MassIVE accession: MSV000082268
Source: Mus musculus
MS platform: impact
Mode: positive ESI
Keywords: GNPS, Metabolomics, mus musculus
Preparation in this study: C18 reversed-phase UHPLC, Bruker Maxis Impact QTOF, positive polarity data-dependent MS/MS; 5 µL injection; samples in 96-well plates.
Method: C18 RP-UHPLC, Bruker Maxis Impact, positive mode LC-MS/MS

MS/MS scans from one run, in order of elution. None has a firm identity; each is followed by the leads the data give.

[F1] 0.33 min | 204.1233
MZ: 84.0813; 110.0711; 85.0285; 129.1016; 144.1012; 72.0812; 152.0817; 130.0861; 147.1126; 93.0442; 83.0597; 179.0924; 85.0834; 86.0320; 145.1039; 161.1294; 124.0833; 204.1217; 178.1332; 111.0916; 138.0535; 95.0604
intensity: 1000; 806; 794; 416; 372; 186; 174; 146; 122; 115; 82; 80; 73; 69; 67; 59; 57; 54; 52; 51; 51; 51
Ion formula probably C9H18NO4+. Class: Carboxylic acids and derivatives. (p = 0.84).
Peak formulas, by exact mass: m/z 72.0812 C4H10N+; m/z 84.0813 C5H10N+; m/z 85.0285 C4H5O2+; m/z 130.0861 C6H12NO2+; m/z 144.1012 C7H14NO2+; m/z 204.1217 C9H18NO4+ (precursor)

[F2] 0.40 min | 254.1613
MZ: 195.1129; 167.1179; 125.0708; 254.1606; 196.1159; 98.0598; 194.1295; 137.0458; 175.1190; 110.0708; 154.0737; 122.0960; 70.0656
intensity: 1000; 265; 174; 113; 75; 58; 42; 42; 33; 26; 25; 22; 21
[M+H]+ of C11H19N5O2; a weak lead is Verpacamide A, NC(N)=NCCCC1NC(=O)C2CCCN2C1=O or something close to it. Class: Carboxylic acids and derivatives. (p = 0.68).
Chance of each structure for C11H19N5O2 [M+H]+: Verpacamide A, NC(N)=NCCCC1NC(=O)C2CCCN2C1=O: 0.68; none of these: 0.32
Peak formulas, by exact mass: m/z 98.0598 C5H8NO+; m/z 125.0708 C6H9N2O+; m/z 137.0458 C5H5N4O+; m/z 167.1179 C9H15N2O+; m/z 194.1295 C10H16N3O+; m/z 195.1129 C10H15N2O2+; m/z 254.1606 C11H20N5O2+ (precursor)

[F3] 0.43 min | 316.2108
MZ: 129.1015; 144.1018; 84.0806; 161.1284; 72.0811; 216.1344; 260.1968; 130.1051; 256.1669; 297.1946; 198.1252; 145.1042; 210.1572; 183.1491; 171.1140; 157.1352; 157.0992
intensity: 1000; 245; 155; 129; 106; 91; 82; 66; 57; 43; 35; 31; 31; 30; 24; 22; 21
By mass alone: 84.0806 C5H10N+, 72.0811 C4H10N+. Possible markers: 84.0806 (lysine or pipecolate immonium). No formula scored well. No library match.

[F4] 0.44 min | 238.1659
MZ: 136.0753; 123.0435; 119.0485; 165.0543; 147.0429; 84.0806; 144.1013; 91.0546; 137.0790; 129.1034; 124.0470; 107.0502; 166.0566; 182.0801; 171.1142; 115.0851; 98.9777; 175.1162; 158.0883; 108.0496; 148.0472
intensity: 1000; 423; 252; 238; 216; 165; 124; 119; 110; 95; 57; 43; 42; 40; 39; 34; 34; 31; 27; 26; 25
No formula scored well. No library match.

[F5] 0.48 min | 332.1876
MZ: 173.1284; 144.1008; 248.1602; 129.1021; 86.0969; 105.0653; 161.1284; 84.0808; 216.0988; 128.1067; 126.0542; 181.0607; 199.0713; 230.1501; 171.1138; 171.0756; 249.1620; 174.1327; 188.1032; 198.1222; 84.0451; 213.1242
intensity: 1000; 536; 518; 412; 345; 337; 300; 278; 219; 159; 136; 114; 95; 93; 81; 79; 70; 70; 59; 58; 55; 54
By mass alone: 105.0653 C3H9N2O2+, 86.0969 C5H12N+, 84.0808 C5H10N+, 84.0451 C4H6NO+. Possible markers: 86.0969 (leucine or isoleucine immonium), 84.0808 (lysine or pipecolate immonium). No formula scored well. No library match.

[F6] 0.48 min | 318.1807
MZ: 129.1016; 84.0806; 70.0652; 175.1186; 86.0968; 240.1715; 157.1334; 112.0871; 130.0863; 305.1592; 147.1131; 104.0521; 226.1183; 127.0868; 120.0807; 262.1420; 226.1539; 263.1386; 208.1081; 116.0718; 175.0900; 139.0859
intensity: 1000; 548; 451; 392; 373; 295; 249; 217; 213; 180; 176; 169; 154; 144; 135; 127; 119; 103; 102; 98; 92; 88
By mass alone: 116.0718 C5H10NO2+, 86.0968 C5H12N+, 84.0806 C5H10N+, 70.0652 C4H8N+. Possible markers: 86.0968 (leucine or isoleucine immonium), 84.0806 (lysine or pipecolate immonium), 70.0652 (proline immonium). No formula scored well. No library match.

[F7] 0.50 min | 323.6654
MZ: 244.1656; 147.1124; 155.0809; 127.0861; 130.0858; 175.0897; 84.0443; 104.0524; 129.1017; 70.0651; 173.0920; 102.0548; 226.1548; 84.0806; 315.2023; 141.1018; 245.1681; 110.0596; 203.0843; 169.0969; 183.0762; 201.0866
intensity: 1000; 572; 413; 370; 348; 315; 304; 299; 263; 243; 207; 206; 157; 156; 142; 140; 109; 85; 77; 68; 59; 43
By mass alone: 102.0548 C4H8NO2+, 84.0806 C5H10N+, 84.0443 C4H6NO+, 70.0651 C4H8N+. Possible markers: 84.0806 (lysine or pipecolate immonium), 84.0443 (glutamate or glutamine fragment), 70.0651 (proline immonium). No formula scored well. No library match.

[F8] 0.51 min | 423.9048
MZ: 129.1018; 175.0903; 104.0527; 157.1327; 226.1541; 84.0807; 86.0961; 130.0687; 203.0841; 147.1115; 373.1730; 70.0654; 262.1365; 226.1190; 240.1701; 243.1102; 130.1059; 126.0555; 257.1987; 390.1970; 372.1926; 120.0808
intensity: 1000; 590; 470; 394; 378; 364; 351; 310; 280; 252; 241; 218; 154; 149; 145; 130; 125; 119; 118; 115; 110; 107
By mass alone: 86.0961 C5H12N+, 84.0807 C5H10N+, 70.0654 C4H8N+. Possible markers: 86.0961 (leucine or isoleucine immonium), 84.0807 (lysine or pipecolate immonium), 70.0654 (proline immonium). No formula scored well. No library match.

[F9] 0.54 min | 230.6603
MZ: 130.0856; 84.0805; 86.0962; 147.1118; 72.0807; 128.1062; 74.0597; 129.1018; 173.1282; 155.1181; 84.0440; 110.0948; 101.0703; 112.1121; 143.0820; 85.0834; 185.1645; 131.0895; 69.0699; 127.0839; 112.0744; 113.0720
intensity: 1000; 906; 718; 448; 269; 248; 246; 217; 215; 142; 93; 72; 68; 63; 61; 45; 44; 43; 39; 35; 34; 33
No formula scored well. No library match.

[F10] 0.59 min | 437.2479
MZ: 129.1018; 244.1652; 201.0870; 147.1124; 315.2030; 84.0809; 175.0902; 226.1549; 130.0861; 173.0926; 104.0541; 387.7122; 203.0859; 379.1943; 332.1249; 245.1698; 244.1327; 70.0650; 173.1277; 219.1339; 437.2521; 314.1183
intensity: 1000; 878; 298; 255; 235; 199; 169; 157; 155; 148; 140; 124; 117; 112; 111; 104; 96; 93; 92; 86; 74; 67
By mass alone: 147.1124 C6H15N2O2+, 84.0809 C5H10N+, 70.0650 C4H8N+. Possible markers: 84.0809 (lysine or pipecolate immonium). Formula candidates: C23H37N2O4S+ (score 0.09, explains 92%). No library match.

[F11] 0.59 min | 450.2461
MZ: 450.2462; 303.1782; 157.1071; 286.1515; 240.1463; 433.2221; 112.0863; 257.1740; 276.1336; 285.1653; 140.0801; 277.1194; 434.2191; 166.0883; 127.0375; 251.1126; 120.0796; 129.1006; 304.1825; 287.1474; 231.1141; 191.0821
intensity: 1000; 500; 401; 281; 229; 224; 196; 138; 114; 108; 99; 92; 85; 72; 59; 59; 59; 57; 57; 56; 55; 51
[M+H]+ of C20H31N7O5; probably Arg-Gln-Phe, NC(=O)CCC(NC(=O)C(N)CCCN=C(N)N)C(=O)NC(Cc1ccccc1)C(=O)O or a near isomer. Class: Polypeptides. (p = 0.74).
Chance of each structure for C20H31N7O5 [M+H]+: Arg-Gln-Phe, NC(=O)CCC(NC(=O)C(N)CCCN=C(N)N)C(=O)NC(Cc1ccccc1)C(=O)O: 0.74; none of these: 0.26
Peak formulas, by exact mass: m/z 112.0863 C5H10N3+; m/z 191.0821 C10H11N2O2+; m/z 231.1141 C13H15N2O2+; m/z 240.1463 C10H18N5O2+; m/z 276.1336 C14H18N3O3+; m/z 277.1194 C14H17N2O4+; m/z 285.1653 C11H21N6O3+; m/z 286.1515 C11H20N5O4+; m/z 287.1474 C10H19N6O4+; m/z 303.1782 C11H23N6O4+; m/z 433.2221 C20H29N6O5+; m/z 434.2191 C19H28N7O5+; m/z 450.2462 C20H32N7O5+ (precursor)

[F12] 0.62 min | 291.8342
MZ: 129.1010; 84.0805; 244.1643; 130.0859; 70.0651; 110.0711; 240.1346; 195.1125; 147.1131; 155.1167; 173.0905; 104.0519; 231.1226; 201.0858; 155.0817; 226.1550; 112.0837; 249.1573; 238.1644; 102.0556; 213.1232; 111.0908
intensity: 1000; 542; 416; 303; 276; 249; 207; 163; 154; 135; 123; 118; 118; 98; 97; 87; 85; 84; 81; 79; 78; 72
By mass alone: 84.0805 C5H10N+, 70.0651 C4H8N+. Possible markers: 84.0805 (lysine or pipecolate immonium), 70.0651 (proline immonium). No formula scored well. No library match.

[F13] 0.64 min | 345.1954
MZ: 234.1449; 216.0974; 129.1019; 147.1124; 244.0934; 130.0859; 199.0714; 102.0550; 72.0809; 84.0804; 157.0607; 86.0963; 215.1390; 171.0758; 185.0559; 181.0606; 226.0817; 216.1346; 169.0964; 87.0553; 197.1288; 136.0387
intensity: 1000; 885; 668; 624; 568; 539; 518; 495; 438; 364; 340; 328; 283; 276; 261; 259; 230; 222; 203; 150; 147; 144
By mass alone: 147.1124 C6H15N2O2+, 102.0550 C4H8NO2+, 87.0553 C3H7N2O+, 86.0963 C5H12N+, 84.0804 C5H10N+, 72.0809 C4H10N+. Possible markers: 86.0963 (leucine or isoleucine immonium), 84.0804 (lysine or pipecolate immonium). No formula scored well. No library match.

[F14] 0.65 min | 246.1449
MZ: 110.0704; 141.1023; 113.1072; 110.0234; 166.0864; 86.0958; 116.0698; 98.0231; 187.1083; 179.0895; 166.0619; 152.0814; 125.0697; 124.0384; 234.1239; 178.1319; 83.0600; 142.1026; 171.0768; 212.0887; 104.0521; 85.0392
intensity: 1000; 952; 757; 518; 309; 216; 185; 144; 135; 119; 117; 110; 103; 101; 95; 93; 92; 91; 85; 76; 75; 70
[M+H]+ of C10H19N3O4; a weak lead is Asn-Leu, CC(C)CC(NC(=O)C(N)CC(N)=O)C(=O)O or something close to it. Class: Carboxylic acids and derivatives. (p = 0.55).
Chance of each structure for C10H19N3O4 [M+H]+: Asn-Leu, CC(C)CC(NC(=O)C(N)CC(N)=O)C(=O)O: 0.55; none of these: 0.45
Peak formulas, by exact mass: m/z 83.0600 C4H7N2+; m/z 85.0392 C3H5N2O+; m/z 86.0958 C5H12N+; m/z 98.0231 C4H4NO2+; m/z 110.0234 C5H4NO2+; m/z 110.0704 C5H8N3+; m/z 113.1072 C6H13N2+; m/z 116.0698 C5H10NO2+; m/z 124.0384 C6H6NO2+; m/z 141.1023 C7H13N2O+; m/z 152.0814 C7H10N3O+; m/z 166.0619 C7H8N3O2+; m/z 166.0864 C9H12NO2+; m/z 171.0768 C7H11N2O3+; m/z 187.1083 C8H15N2O3+

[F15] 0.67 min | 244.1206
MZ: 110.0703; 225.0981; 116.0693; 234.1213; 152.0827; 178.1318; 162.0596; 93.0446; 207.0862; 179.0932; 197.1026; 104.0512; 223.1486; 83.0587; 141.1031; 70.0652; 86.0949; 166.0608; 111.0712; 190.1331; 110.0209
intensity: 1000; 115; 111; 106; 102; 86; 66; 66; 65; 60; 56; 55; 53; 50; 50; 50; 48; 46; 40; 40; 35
No formula scored well. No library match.

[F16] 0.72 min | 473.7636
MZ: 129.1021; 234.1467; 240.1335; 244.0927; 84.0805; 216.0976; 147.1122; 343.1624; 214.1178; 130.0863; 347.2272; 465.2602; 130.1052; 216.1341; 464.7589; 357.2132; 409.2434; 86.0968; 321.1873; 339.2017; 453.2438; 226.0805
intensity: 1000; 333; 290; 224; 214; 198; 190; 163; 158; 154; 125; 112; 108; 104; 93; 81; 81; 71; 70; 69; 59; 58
By mass alone: 147.1122 C6H15N2O2+, 86.0968 C5H12N+, 84.0805 C5H10N+. Possible markers: 84.0805 (lysine or pipecolate immonium). No formula scored well. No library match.

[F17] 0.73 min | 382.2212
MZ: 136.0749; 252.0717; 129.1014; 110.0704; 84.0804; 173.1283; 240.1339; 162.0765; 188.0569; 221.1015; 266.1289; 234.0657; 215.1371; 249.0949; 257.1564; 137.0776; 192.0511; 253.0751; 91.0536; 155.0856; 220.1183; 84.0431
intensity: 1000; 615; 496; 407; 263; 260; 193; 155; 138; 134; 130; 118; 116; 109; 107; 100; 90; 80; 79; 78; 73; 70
By mass alone: 155.0856 C12H11+, 84.0804 C5H10N+. Possible markers: 84.0804 (lysine or pipecolate immonium). No formula scored well. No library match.

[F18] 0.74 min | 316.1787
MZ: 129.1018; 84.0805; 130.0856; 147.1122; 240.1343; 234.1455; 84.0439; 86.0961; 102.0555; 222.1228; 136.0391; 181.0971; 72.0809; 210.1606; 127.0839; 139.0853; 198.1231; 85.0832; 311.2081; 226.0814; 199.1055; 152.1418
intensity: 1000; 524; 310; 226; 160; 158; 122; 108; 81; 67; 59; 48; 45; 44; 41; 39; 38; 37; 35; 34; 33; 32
By mass alone: 147.1122 C6H15N2O2+, 102.0555 C4H8NO2+, 86.0961 C5H12N+, 84.0805 C5H10N+. Possible markers: 84.0805 (lysine or pipecolate immonium). Formula candidates: C16H22N5O2+ (score 0.13, explains 77%). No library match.

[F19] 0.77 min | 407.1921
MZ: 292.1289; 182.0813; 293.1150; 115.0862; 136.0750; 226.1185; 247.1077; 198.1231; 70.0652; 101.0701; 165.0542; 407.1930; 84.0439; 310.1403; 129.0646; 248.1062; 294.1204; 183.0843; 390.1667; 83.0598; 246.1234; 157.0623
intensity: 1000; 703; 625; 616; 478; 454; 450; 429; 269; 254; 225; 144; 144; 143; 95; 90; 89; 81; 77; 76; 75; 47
[M+H]+ of C19H26N4O6; probably Pro-Gln-Tyr, NC(=O)CCC(NC(=O)C1CCCN1)C(=O)NC(Cc1ccc(O)cc1)C(=O)O or a near isomer. (p = 0.79).
Chance of each structure for C19H26N4O6 [M+H]+: Pro-Gln-Tyr, NC(=O)CCC(NC(=O)C1CCCN1)C(=O)NC(Cc1ccc(O)cc1)C(=O)O: 0.79; none of these: 0.21
Peak formulas, by exact mass: m/z 70.0652 C4H8N+; m/z 83.0598 C4H7N2+; m/z 84.0439 C4H6NO+; m/z 101.0701 C4H9N2O+; m/z 115.0862 C5H11N2O+; m/z 136.0750 C8H10NO+; m/z 157.0623 C6H9N2O3+; m/z 165.0542 C9H9O3+; m/z 182.0813 C9H12NO3+; m/z 198.1231 C9H16N3O2+; m/z 226.1185 C10H16N3O3+; m/z 246.1234 C13H16N3O2+; m/z 247.1077 C13H15N2O3+; m/z 248.1062 C17H14NO+; m/z 292.1289 C14H18N3O4+; m/z 293.1150 C14H17N2O5+; m/z 310.1403 C14H20N3O5+; m/z 390.1667 C19H24N3O6+; m/z 407.1930 C19H27N4O6+ (precursor)

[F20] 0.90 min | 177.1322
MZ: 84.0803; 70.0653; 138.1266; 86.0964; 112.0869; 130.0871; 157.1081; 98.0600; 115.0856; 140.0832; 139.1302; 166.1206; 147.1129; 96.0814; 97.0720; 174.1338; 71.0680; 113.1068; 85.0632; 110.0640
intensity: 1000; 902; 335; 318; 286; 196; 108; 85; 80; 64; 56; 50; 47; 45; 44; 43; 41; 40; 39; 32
By mass alone: 115.0856 C5H11N2O+. No formula scored well. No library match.

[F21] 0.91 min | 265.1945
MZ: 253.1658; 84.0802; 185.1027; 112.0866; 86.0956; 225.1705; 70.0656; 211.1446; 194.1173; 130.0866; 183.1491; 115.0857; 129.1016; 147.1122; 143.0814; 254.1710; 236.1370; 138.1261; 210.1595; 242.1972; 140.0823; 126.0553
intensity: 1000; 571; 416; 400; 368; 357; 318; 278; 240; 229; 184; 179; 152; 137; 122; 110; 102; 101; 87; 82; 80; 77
By mass alone: 147.1122 C6H15N2O2+, 86.0956 C5H12N+. Possible markers: 86.0956 (leucine or isoleucine immonium). No formula scored well. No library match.

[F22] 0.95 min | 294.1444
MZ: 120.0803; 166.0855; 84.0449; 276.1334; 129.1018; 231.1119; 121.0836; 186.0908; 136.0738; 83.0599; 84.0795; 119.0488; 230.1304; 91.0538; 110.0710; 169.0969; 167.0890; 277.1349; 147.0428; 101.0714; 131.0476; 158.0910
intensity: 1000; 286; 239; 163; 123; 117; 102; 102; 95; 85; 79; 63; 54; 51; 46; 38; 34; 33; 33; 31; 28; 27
[M+H]+ of C14H19N3O4; probably Gln-Phe, NC(=O)CCC(N)C(=O)NC(Cc1ccccc1)C(=O)O or a near isomer. Class: Carboxylic acids and derivatives. (p = 0.73).
Chance of each structure for C14H19N3O4 [M+H]+: Gln-Phe, NC(=O)CCC(N)C(=O)NC(Cc1ccccc1)C(=O)O: 0.73; none of these: 0.27
Peak formulas, by exact mass: m/z 83.0599 C4H7N2+; m/z 84.0449 C4H6NO+; m/z 91.0538 C7H7+; m/z 110.0710 C5H8N3+; m/z 119.0488 C8H7O+; m/z 166.0855 C9H12NO2+; m/z 186.0908 C12H12NO+; m/z 230.1304 C13H16N3O+; m/z 231.1119 C13H15N2O2+; m/z 276.1334 C14H18N3O3+
